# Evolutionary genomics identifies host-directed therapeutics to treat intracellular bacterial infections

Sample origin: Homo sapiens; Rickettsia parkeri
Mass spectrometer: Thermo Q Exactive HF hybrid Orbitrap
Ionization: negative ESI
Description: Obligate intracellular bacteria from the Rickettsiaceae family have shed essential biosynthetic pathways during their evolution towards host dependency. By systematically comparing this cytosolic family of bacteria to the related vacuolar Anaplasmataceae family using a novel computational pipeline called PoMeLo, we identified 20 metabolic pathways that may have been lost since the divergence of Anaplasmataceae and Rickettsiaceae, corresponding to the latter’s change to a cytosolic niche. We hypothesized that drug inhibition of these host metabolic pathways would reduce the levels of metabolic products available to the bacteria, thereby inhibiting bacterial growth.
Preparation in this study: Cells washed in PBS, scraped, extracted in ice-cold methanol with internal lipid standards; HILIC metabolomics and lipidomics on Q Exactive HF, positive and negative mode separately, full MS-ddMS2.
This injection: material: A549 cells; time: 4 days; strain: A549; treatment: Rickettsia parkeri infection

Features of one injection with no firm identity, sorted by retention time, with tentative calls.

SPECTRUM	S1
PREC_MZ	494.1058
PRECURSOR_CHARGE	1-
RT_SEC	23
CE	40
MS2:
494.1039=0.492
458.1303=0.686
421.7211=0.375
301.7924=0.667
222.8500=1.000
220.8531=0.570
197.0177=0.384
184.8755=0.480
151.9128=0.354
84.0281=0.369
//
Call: Reads as inorganic or metal-containing ion.

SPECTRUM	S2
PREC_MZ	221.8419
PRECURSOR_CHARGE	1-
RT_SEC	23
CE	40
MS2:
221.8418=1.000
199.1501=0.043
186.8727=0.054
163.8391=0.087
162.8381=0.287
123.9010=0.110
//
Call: Reads as inorganic or metal-containing ion.

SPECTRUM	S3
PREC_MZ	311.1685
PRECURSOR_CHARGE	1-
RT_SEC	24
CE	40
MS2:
311.1685=1.000 (precursor)
301.8070=0.022
301.7723=0.018
267.1937=0.024
239.0710=0.017
223.2066=0.034 (C15H27O- (C2O2S lost))
184.0191=0.042 (C8H8O3S-•)
183.0112=0.408 (C8H7O3S- (C9H20 lost))
96.9589=0.020
//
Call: Ion C17H27O3S-, likely [M-H]- of C17H28O3S; structure open. Class: Benzene and substituted derivatives. A better scan would help confirm this.
Candidates for C17H28O3S [M-H]-, with the chance of each: 4-undecan-3-ylbenzenesulfonic acid, CCCCCCCCC(CC)c1ccc(S(=O)(=O)O)cc1 (12%); 4-undecan-6-ylbenzenesulfonic acid, CCCCCC(CCCCC)c1ccc(S(=O)(=O)O)cc1 (10%); C11-LAS, CCCCCCC(CCCC)c1ccc(S(=O)(=O)O)cc1 (6%); 4-undecan-2-ylbenzenesulfonic acid, CCCCCCCCCC(C)c1ccc(S(=O)(=O)O)cc1 (6%); something else (66%)

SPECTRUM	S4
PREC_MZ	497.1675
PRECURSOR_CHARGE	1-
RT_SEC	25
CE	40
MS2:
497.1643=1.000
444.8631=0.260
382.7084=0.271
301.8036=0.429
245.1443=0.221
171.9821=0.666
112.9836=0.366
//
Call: Tentative composition C24H33O7S2-. A better scan would help confirm this.

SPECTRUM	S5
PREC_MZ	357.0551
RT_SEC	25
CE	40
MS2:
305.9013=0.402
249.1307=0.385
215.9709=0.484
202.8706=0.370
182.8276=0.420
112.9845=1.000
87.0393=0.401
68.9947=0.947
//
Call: Reads as inorganic or metal-containing ion.

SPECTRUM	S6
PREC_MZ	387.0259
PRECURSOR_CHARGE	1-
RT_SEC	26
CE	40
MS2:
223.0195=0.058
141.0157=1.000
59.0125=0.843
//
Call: Probably not a sample metabolite as such: salt cluster ion, C10H15O10Na4-.

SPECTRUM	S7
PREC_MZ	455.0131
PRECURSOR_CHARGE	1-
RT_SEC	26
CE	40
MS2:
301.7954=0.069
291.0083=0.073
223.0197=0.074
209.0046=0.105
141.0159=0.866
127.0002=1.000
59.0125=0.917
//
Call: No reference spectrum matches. Tentative formulas, best first: C19H11N4O6S2-, score 0.15.

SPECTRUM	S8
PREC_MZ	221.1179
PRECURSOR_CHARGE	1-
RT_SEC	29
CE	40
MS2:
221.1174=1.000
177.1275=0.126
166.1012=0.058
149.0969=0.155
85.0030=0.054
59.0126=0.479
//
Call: Ion C13H17O3-, likely [M-H]- of C13H18O3; structure open.
